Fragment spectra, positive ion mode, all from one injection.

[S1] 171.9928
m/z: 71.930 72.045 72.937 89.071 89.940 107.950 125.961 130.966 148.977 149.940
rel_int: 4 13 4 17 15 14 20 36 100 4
Likely inorganic or metal-containing ion. Retention 43 s.

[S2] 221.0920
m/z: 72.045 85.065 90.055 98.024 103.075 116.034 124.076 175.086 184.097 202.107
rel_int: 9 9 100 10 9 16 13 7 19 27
Tentative composition C11H13N2O3+. Retention 31 s.
Chance of each structure for C11H12N2O3 [M+H]+: Oxindolylalanine, NC(CC1C(=O)Nc2ccccc21)C(=O)O: 0.15 | other: 0.85

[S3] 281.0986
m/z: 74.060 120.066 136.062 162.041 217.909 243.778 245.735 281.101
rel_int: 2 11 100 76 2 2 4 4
Tentatively 3-hydroxy-2-(7H-purin-6-ylcarbamoylamino)butanoic acid, CC(O)C(NC(=O)Nc1ncnc2nc[nH]c12)C(=O)O (C10H12N6O4, [M+H]+). Retention 50 s.
Chance of each structure for C10H12N6O4 [M+H]+: 3-hydroxy-2-(7H-purin-6-ylcarbamoylamino)butanoic acid, CC(O)C(NC(=O)Nc1ncnc2nc[nH]c12)C(=O)O: 0.66 | other: 0.34

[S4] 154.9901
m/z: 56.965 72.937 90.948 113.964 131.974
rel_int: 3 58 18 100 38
Likely inorganic or metal-containing ion. Retention 41 s.

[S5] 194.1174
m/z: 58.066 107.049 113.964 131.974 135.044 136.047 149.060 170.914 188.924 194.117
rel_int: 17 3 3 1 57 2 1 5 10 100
Neutral losses: C3H9N to 135.044. Tentatively (4-carboxyphenyl)methyl-trimethylazanium, C[N+](C)(C)Cc1ccc(C(=O)O)cc1 (C11H16NO2, [M]+). Retention 82 s.
Chance of each structure for C11H16NO2 [M]+: (4-carboxyphenyl)methyl-trimethylazanium, C[N+](C)(C)Cc1ccc(C(=O)O)cc1: 0.67 | (3-carboxyphenyl)methyl-trimethylazanium, C[N+](C)(C)Cc1cccc(C(=O)O)c1: 0.03 | other: 0.30

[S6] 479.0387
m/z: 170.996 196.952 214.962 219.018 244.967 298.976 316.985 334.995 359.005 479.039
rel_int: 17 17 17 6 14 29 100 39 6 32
Neutral losses: C6H10O5 to 316.985, C6H12O6 to 298.976. No formula scored well. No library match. Retention 34 s.

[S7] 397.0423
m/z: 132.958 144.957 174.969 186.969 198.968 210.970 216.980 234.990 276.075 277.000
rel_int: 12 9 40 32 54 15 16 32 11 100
Likely inorganic or metal-containing ion. Retention 32 s.

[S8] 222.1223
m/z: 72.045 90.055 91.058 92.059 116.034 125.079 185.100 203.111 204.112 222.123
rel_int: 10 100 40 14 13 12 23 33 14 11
Likely formula C11H15N3O2 ([M+H]+, ion C11H16N3O2+). Retention 36 s.

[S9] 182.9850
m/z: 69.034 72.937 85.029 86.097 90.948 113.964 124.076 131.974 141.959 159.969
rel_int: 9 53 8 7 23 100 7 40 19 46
Likely inorganic or metal-containing ion. Retention 43 s.

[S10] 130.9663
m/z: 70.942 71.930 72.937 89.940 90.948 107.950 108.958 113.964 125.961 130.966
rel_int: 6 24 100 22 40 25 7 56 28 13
Likely inorganic or metal-containing ion. Retention 64 s.

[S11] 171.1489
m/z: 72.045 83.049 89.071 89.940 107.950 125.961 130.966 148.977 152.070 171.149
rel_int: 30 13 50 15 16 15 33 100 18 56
Tentative composition C9H19N2O+. Much of the strong signal is not assigned to this ion. Retention 34 s.

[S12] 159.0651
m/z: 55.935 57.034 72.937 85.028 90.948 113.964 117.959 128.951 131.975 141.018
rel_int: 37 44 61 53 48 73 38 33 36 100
Tentative composition C7H11O4+. This scan alone may not settle the call. Much of the strong signal is not assigned to this ion. Retention 31 s.

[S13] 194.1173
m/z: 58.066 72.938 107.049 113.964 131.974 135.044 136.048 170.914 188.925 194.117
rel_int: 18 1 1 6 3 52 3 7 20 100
Neutral losses: C3H9N to 135.044. Tentatively (4-carboxyphenyl)methyl-trimethylazanium, C[N+](C)(C)Cc1ccc(C(=O)O)cc1 (C11H16NO2, [M]+). Retention 52 s.
Chance of each structure for C11H16NO2 [M]+: (4-carboxyphenyl)methyl-trimethylazanium, C[N+](C)(C)Cc1ccc(C(=O)O)cc1: 0.67 | (3-carboxyphenyl)methyl-trimethylazanium, C[N+](C)(C)Cc1cccc(C(=O)O)c1: 0.03 | other: 0.30

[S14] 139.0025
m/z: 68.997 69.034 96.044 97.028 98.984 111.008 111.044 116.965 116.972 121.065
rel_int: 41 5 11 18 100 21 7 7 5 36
Neutral losses: CO to 111.008. Tentative composition C6H3O4+. Much of the strong signal is not assigned to this ion. Retention 29 s.

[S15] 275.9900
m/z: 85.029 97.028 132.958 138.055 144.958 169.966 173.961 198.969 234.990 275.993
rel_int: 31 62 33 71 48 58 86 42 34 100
Likely inorganic or metal-containing ion. Retention 29 s.

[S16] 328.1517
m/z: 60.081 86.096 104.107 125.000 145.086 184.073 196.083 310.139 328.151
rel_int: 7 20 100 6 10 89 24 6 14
A weak lead: LPC 4:0, C12H26NO7P, [M+H]+. Retention 35 s.

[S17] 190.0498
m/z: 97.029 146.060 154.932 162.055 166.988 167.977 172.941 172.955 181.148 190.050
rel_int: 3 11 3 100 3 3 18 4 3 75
Neutral losses: CO to 162.055, CO2 to 146.060. [M+H]+ of C10H7NO3, probably Kynurenic acid, O=C(O)c1cc(=O)c2ccccc2[nH]1. Class: Quinolines and derivatives. This scan alone may not settle the call. Retention 76 s.
Chance of each structure for C10H7NO3 [M+H]+: Kynurenic acid, O=C(O)c1cc(=O)c2ccccc2[nH]1: 0.72 | other: 0.28

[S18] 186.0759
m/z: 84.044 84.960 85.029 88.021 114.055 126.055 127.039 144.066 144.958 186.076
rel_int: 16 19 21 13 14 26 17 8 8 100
Neutral losses: C2H2O to 144.066, C2H4O2 to 126.055. Tentative composition C8H12NO4+. Retention 67 s.

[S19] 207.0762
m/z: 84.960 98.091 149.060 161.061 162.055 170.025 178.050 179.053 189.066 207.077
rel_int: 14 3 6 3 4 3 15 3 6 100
Neutral losses: H2O to 189.066, CH3NO to 162.055. Tentative composition C10H11N2O3+. This scan alone may not settle the call. Retention 67 s.

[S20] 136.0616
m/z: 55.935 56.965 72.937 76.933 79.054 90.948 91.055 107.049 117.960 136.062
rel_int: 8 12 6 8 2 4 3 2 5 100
Likely inorganic or metal-containing ion. Retention 52 s.

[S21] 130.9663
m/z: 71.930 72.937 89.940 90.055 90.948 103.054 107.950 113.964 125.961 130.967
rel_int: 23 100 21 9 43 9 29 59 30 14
Likely inorganic or metal-containing ion. Retention 34 s.

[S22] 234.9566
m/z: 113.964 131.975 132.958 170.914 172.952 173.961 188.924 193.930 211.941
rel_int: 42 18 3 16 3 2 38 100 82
Likely inorganic or metal-containing ion. Retention 44 s.

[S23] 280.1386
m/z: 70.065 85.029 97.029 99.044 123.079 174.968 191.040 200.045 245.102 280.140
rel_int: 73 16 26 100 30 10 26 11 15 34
Neutral losses: H2O + NH3 to 245.102. Tentative composition C11H22NO7+. Another ion of the same compound would help confirm this. Retention 31 s.

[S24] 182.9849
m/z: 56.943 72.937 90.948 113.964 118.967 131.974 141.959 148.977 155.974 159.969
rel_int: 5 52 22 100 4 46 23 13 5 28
Likely inorganic or metal-containing ion. Retention 72 s.

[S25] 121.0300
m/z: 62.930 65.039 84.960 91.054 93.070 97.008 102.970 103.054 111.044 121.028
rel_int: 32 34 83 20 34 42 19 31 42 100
Tentative composition C7H5O2+. Much of the strong signal is not assigned to this ion. Retention 49 s.

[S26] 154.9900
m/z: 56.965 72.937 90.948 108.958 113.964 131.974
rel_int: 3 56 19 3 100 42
Likely inorganic or metal-containing ion. Retention 71 s.

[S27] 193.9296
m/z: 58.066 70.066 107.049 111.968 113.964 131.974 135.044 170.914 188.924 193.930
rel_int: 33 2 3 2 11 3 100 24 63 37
Neutral losses: HPO3 to 113.964. No formula scored well. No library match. Retention 45 s.

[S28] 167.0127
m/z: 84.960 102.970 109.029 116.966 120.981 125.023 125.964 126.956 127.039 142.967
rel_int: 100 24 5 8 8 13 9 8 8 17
Likely inorganic or metal-containing ion. Retention 57 s.

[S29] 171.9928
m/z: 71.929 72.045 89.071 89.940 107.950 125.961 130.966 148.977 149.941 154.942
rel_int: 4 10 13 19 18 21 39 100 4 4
Likely inorganic or metal-containing ion. Retention 74 s.

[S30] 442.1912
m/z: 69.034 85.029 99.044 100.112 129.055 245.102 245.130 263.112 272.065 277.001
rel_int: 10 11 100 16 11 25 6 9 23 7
By mass alone: 129.055 C6H9O3+, 100.112 C6H14N+, 99.044 C5H7O2+, 85.029 C4H5O2+, 69.034 C4H5O+. No formula scored well. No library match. Retention 30 s.

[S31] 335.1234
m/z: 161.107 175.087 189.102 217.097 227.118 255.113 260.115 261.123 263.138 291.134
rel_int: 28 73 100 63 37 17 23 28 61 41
Neutral losses: CO2 to 291.134, C2H2O3 to 261.123. Tentative composition C16H19N2O6+. Retention 42 s.

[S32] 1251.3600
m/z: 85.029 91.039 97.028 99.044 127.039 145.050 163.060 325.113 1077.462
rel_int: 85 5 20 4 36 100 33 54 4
By mass alone: 163.060 C6H11O5+, 145.050 C6H9O4+, 127.039 C6H7O3+, 97.028 C5H5O2+, 85.029 C4H5O2+. No formula scored well. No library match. Retention 29 s.

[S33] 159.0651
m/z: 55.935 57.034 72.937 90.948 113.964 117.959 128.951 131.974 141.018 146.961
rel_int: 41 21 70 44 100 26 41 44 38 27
Tentative composition C7H11O4+. This spectrum alone may not be enough to confirm it. Much of the strong signal is not assigned to this ion. Retention 61 s.

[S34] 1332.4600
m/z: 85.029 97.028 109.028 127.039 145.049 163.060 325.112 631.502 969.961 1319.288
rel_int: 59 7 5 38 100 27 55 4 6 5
By mass alone: 163.060 C6H11O5+, 145.049 C6H9O4+, 127.039 C6H7O3+, 97.028 C5H5O2+, 85.029 C4H5O2+. No formula scored well. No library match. Retention 33 s.

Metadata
Instrument: Q Exactive
Study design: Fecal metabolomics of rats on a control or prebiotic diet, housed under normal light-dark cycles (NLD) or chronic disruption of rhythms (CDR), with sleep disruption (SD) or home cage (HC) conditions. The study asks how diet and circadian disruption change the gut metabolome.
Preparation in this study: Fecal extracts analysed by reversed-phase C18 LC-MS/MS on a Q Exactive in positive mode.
This injection: run type: medium control
Dataset: ONR Primary - Rat - fecal
